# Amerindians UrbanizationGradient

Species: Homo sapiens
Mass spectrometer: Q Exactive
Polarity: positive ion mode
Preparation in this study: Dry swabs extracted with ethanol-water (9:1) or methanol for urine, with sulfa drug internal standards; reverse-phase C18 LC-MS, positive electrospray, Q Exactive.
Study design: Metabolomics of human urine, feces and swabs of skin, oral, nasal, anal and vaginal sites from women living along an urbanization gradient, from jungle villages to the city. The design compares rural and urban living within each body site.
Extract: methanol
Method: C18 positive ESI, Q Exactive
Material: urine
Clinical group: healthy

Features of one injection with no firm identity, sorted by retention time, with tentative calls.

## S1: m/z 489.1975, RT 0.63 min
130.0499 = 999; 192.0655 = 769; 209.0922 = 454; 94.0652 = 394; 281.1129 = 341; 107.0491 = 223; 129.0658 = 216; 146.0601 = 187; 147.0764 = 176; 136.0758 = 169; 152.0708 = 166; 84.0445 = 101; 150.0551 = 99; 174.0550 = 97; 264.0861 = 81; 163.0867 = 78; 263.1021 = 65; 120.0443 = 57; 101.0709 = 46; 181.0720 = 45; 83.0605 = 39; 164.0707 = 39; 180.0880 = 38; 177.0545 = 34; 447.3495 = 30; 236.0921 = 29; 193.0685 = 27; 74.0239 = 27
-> By mass alone: 147.0764 C5H11N2O3+, 130.0499 C5H8NO3+, 129.0658 C5H9N2O2+, 94.0652 C6H8N+, 84.0445 C4H6NO+. Formula candidates: C23H29N4O8+ 0.09.

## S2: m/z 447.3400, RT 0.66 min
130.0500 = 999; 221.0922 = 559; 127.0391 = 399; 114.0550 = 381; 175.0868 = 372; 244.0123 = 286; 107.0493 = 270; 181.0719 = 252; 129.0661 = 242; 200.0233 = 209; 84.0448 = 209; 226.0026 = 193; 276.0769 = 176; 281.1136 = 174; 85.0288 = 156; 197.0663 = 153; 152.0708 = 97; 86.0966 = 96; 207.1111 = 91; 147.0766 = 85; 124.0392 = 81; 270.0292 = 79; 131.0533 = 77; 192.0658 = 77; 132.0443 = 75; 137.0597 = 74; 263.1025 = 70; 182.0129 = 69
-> By mass alone: 152.0708 C8H10NO2+, 147.0766 C5H11N2O3+, 130.0500 C5H8NO3+, 129.0661 C5H9N2O2+, 114.0550 C5H8NO2+, 107.0493 C7H7O+, 86.0966 C5H12N+, 85.0288 C4H5O2+, 84.0448 C4H6NO+.

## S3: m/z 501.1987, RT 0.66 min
221.0923 = 999 C11H13N2O3+; 175.0868 = 793 C10H11N2O+; 130.0501 = 115 C5H8NO3+; 158.0602 = 100 C10H8NO+; 130.0648 = 50 C9H8N+; 222.0950 = 46; 176.0898 = 36; 204.0662 = 32; 129.0661 = 30; 281.1131 = 28; 157.0764 = 25; 107.0494 = 22; 132.0445 = 22; 147.0768 = 20; 244.0130 = 20; 159.0920 = 19; 181.0722 = 19; 276.0537 = 18; 152.0710 = 17; 192.0658 = 17; 84.0446 = 15; 226.0027 = 15; 186.0573 = 14; 94.0652 = 14; 247.1288 = 13
-> Best ion formula, uncertain: C24H29N4O8+.

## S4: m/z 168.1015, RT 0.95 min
168.1020 = 999 precursor; 84.9599 = 489; 150.0913 = 350 C9H12NO+ (loss of H2O); 122.0601 = 256 C7H8NO+ (loss of C2H6O); 107.0856 = 252 C8H11+ (loss of CH3NO2); 110.0601 = 219 C6H8NO+ (loss of C3H6O); 123.0806 = 174 C8H11O+ (loss of CH3NO); 109.0648 = 158 C7H9O+ (loss of C2H5NO); 111.0442 = 149 C6H7O2+ (loss of C3H7N); 102.9704 = 135; 93.0700 = 131 C7H9+ (loss of C2H5NO2); 81.0701 = 131 C6H9+ (loss of C3H5NO2); 121.1013 = 117; 95.0856 = 109 C7H11+ (loss of C2H3NO2); 125.0597 = 108 C7H9O2+ (loss of C2H5N); 79.0545 = 106 C6H7+ (loss of C3H7NO2); 100.0758 = 104 C5H10NO+ (loss of C4H4O); 81.0338 = 102 C5H5O+ (loss of C4H9NO); 94.0289 = 96 C5H4NO+ (loss of C4H10O); 122.0710 = 94; 123.0441 = 86 C7H7O2+ (loss of C2H7N); 56.9653 = 86; 149.0963 = 82; 150.0552 = 80; 145.0263 = 79; 121.0284 = 77; 150.0076 = 73; 132.0443 = 73
-> Composition C9H14NO2+; not identified further.
Candidates for C9H13NO2 [M+H]+, with the chance of each: pyrithyldione, CCC1(CC)C(=O)C=CN=C1O, p=0.48; Azaspirodecanedione, O=C1CC2(CCCC2)CC(=O)N1, p=0.04; 4-(3-hydroxypropylamino)phenol, OCCCNc1ccc(O)cc1, p=0.03; not listed, p=0.45

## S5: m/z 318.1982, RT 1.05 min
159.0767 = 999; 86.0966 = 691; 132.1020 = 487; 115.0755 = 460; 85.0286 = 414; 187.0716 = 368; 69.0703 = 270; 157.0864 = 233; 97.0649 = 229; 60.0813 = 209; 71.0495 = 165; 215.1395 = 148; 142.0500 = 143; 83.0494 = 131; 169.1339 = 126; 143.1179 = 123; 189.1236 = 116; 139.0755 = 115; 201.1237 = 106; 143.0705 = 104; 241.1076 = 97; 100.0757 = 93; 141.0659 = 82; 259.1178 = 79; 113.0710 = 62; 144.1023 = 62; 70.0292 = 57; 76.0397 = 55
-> By mass alone: 113.0710 C5H9N2O+, 97.0649 C6H9O+, 86.0966 C5H12N+, 85.0286 C4H5O2+, 83.0494 C5H7O+, 76.0397 C2H6NO2+, 71.0495 C4H7O+, 70.0292 C3H4NO+, 69.0703 C5H9+, 60.0813 C3H10N+.

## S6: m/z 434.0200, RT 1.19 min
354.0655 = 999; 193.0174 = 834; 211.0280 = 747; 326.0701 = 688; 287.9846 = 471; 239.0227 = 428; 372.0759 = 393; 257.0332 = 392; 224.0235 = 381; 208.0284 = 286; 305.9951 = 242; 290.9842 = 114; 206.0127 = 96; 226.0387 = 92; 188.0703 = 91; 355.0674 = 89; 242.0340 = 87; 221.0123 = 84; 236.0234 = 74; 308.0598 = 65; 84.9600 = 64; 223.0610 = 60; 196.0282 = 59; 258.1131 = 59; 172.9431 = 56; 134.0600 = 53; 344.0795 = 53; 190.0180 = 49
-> Formula candidates: C15H16NO10S2+ 0.09.

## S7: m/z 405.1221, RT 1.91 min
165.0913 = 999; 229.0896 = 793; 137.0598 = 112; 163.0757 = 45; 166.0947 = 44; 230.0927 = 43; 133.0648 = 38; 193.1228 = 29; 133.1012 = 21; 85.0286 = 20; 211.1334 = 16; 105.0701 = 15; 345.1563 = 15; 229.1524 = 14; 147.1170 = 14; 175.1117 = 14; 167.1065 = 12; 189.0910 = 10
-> Mass differences fit C6H8O6 to 229.0896. Formula candidates: C17H25O9S+ 0.14.

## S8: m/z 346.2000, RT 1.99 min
187.1079 = 999 C8H15N2O3+; 72.0811 = 478 C4H10N+; 201.1234 = 401 C9H17N2O3+; 86.0966 = 379 C5H12N+; 215.1030 = 207 C9H15N2O4+; 85.0286 = 125 C4H5O2+; 100.0758 = 122 C5H10NO+; 141.1021 = 88 C7H13N2O+; 125.0962 = 77 C8H13O+; 132.1019 = 73 C6H14NO2+; 229.1188 = 71 C10H17N2O4+; 60.0813 = 65 C3H10N+; 107.0856 = 61 C8H11+; 171.0654 = 59 C8H11O4+; 170.0811 = 58 C8H12NO3+; 169.0972 = 55 C8H13N2O2+; 93.0700 = 51 C7H9+; 81.0701 = 49 C6H9+; 118.0864 = 41 C5H12NO2+; 269.1376 = 40 C14H21O5+ (loss of CH7N3O); 128.0706 = 39; 67.0546 = 38; 135.0806 = 37; 71.0495 = 36; 202.1074 = 36; 151.0756 = 33; 155.1180 = 32; 74.0239 = 32
-> [M+H]+ of C15H27N3O6; a weak lead is Asp-Val-Leu, CC(C)CC(NC(=O)C(NC(=O)C(N)CC(=O)O)C(C)C)C(=O)O or something close to it.

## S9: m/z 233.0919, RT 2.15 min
146.0602 = 999 C9H8NO+ (loss of C3H5NO2); 174.0551 = 708 C10H8NO2+ (loss of C2H5NO); 130.0652 = 450 C9H8N+; 214.1439 = 248; 196.1333 = 168; 60.0449 = 115 C2H6NO+; 120.0445 = 90 C7H6NO+; 86.0966 = 87; 199.0965 = 83; 215.1471 = 78; 62.0605 = 68 C2H8NO+; 191.0818 = 65 C10H11N2O2+ (loss of C2H2O); 188.1282 = 62; 83.0857 = 51; 76.0396 = 48 C2H6NO2+; 197.1362 = 42; 215.1075 = 41; 81.0338 = 40 C5H5O+; 147.0636 = 39; 69.0702 = 37; 187.1117 = 35; 133.1009 = 29; 132.0444 = 28; 105.0336 = 28; 153.0910 = 28; 175.0585 = 28; 101.0235 = 26; 155.0704 = 25
-> Likely formula C12H12N2O3 ([M+H]+, ion C12H13N2O3+).

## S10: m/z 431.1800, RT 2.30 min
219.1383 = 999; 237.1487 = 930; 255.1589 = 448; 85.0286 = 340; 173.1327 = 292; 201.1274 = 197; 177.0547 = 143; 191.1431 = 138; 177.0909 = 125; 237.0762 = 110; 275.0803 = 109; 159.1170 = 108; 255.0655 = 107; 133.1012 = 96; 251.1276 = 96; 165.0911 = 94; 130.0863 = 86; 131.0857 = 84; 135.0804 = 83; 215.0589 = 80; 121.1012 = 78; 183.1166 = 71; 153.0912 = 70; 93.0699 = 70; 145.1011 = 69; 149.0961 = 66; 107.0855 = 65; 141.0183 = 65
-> By mass alone: 173.1327 C13H17+, 159.1170 C12H15+, 145.1011 C11H13+, 133.1012 C10H13+, 131.0857 C10H11+, 121.1012 C9H13+, 107.0855 C8H11+, 93.0699 C7H9+, 85.0286 C4H5O2+. Formula candidates: C22H27N2O7+ 0.16.

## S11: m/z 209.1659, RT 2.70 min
135.1168 = 999 C10H15+ (loss of C2H6N2O); 75.0556 = 278 C2H7N2O+; 209.1651 = 276 precursor; 107.0856 = 227 C8H11+; 93.0700 = 157 C7H9+; 58.0656 = 64 C3H8N+; 152.1434 = 53 C10H18N+ (loss of C2H3NO); 136.1202 = 52; 69.0702 = 27; 163.1117 = 25; 191.1068 = 25; 149.0962 = 24; 125.0961 = 23; 109.0648 = 23; 135.0442 = 22; 115.0866 = 21; 79.0545 = 21; 145.1012 = 20; 81.0701 = 18; 131.0856 = 16; 149.0599 = 16; 111.0442 = 16; 84.0810 = 15; 91.0542 = 15; 125.0598 = 15; 67.0546 = 14; 121.1012 = 14; 135.0820 = 14
-> Best ion formula, uncertain: C12H21N2O+. This spectrum alone may not be enough to confirm it.

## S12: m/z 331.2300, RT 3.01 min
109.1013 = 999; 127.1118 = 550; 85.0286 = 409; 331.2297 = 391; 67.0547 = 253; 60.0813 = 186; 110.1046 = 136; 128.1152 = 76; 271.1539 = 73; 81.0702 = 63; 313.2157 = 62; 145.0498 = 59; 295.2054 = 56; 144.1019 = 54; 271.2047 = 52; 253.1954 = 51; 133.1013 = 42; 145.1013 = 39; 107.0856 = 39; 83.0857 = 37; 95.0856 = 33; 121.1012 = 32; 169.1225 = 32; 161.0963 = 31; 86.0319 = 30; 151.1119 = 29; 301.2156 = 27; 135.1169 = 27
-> By mass alone: 109.1013 C8H13+, 85.0286 C4H5O2+, 81.0702 C6H9+, 67.0547 C5H7+, 60.0813 C3H10N+.

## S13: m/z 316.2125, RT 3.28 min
205.1589 = 999 C14H21O+; 76.0396 = 905 C2H6NO2+; 223.1695 = 655 C14H23O2+ (loss of C2H7NO3); 113.0961 = 603 C7H13O+; 163.1482 = 523 C12H19+; 139.1118 = 515 C9H15O+; 99.0805 = 452 C6H11O+; 121.1012 = 449 C9H13+; 95.0856 = 437 C7H11+; 187.1482 = 430 C14H19+; 93.0700 = 398 C7H9+; 85.1013 = 394 C6H13+; 107.0856 = 391 C8H11+; 71.0859 = 342 C5H11+; 81.0701 = 319 C6H9+; 177.1638 = 310 C13H21+; 298.2011 = 270 C16H28NO4+ (loss of H2O); 195.1743 = 251 C13H23O+; 135.0805 = 242 C9H11O+; 149.0962 = 222 C10H13O+; 79.0545 = 217 C6H7+; 109.1013 = 205 C8H13+; 131.0856 = 186 C10H11+; 67.0546 = 182 C5H7+; 145.1013 = 180 C11H13+; 135.1168 = 179 C10H15+; 130.0499 = 167 C5H8NO3+; 280.1903 = 165 C16H26NO3+ (loss of 2 H2O)
-> Tentatively the lipid FA 14:1;O2 amide of glycine (C16H29NO5, [M+H]+).

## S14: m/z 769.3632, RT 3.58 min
185.0422 = 999 C6H10NaO5+; 361.0747 = 905 C12H18NaO11+; 431.2770 = 815 C24H40NaO5+; 593.3303 = 385 C30H50NaO10+; 769.3619 = 170 precursor; 199.0213 = 144 C6H8NaO6+; 180.1017 = 82; 432.2818 = 81; 267.2069 = 69; 362.0788 = 64; 594.3380 = 57; 70.0655 = 48; 355.2632 = 46 C24H35O2+; 86.0967 = 42; 181.0106 = 39; 356.2675 = 33; 186.0455 = 30; 84.0810 = 27; 129.1028 = 18; 357.2690 = 17; 375.2802 = 17; 358.2729 = 16; 72.0812 = 16; 203.0518 = 15; 84.0446 = 13; 374.2758 = 12; 307.1989 = 11; 736.4517 = 11
-> Best ion formula, uncertain: C36H58NaO16+.

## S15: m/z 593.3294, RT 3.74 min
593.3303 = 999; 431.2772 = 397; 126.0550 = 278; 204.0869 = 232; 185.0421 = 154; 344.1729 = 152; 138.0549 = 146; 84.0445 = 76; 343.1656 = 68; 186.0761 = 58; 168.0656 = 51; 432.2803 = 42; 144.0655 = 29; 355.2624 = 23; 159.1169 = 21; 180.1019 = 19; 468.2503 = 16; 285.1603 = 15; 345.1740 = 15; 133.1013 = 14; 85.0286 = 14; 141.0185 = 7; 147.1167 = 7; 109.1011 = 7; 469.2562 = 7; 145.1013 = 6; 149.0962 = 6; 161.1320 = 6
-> Composition C30H50NaO10+; not identified further. A better scan would help confirm this.

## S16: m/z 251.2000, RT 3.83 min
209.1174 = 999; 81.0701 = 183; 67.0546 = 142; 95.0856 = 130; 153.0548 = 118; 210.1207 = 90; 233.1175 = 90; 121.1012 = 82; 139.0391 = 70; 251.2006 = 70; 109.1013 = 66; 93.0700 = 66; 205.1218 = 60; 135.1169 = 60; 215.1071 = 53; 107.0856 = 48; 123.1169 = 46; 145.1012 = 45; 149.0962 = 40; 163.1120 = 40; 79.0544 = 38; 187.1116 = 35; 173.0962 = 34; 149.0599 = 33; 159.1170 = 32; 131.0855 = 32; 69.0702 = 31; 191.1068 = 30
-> Composition C16H27O2+; not identified further. Some main peaks are unassigned, so the spectrum may be mixed.

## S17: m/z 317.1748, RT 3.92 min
85.0286 = 999 C4H5O2+; 317.1746 = 127 precursor; 179.0703 = 101 C10H11O3+; 257.1747 = 99; 60.0813 = 94; 86.0319 = 75; 71.0859 = 55 C5H11+; 258.1780 = 37; 85.1013 = 37; 219.1018 = 23; 99.0441 = 22; 151.0754 = 22; 144.1020 = 22; 81.0701 = 21; 94.0322 = 21; 77.0058 = 20; 57.0704 = 18; 133.0648 = 17; 167.0704 = 17; 95.0856 = 13; 127.1481 = 11; 173.1540 = 11
-> Best ion formula, uncertain: C19H25O4+.

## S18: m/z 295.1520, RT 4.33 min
295.1511 = 999 precursor; 259.1691 = 679; 217.1589 = 398; 231.1746 = 381; 277.1791 = 347; 161.0961 = 250 C11H13O+; 235.1690 = 243; 133.1013 = 210 C10H13+; 119.0857 = 174 C9H11+; 95.0856 = 171 C7H11+; 175.1118 = 170 C12H15O+; 249.1844 = 161; 81.0701 = 148 C6H9+; 105.0700 = 144 C8H9+; 199.1482 = 144; 241.1588 = 144; 147.1168 = 135 C11H15+; 93.0699 = 135 C7H9+; 91.0543 = 126 C7H7+; 147.0805 = 125 C10H11O+; 251.1757 = 125; 121.1013 = 116 C9H13+; 131.0858 = 116 C10H11+; 157.1014 = 115 C12H13+; 109.1013 = 110 C8H13+; 69.0703 = 107 C5H9+; 135.1171 = 104 C10H15+; 277.2149 = 103
-> Best ion formula, uncertain: C14H24NaO5+. This ion alone may not settle the call.

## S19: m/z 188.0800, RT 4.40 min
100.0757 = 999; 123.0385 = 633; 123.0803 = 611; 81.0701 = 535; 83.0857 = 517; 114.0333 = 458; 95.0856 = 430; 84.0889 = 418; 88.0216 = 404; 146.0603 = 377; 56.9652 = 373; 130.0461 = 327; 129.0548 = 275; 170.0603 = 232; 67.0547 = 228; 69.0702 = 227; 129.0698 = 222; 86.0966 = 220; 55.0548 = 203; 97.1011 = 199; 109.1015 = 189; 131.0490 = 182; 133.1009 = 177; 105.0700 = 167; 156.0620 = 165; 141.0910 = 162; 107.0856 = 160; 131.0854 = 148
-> By mass alone: 133.1009 C10H13+, 129.0548 C6H9O3+, 109.1015 C8H13+, 105.0700 C8H9+, 95.0856 C7H11+, 83.0857 C6H11+, 81.0701 C6H9+, 69.0702 C5H9+, 67.0547 C5H7+, 55.0548 C4H7+.
